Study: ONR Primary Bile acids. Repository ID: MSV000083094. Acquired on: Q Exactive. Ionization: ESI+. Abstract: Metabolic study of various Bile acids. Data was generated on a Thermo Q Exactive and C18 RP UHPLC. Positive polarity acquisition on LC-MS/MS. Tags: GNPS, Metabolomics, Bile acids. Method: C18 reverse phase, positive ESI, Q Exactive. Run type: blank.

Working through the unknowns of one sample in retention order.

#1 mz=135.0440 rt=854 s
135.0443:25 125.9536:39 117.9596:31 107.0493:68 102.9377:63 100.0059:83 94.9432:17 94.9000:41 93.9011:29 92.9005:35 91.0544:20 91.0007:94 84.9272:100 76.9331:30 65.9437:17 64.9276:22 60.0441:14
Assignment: Likely formula C8H6O2 ([M+H]+, ion C8H7O2+). Much of the strong signal is not assigned to this ion.

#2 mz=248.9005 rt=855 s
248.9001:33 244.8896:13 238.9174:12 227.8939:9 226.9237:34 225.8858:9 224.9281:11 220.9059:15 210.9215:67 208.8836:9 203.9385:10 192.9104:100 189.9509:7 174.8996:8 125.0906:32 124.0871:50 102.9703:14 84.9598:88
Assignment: Reads as inorganic or metal-containing ion. (p = 0.80)

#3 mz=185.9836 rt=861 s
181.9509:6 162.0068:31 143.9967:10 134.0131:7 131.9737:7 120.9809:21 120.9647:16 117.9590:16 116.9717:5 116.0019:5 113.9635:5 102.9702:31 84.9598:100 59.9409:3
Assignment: Reads as inorganic or metal-containing ion. (p = 0.80)
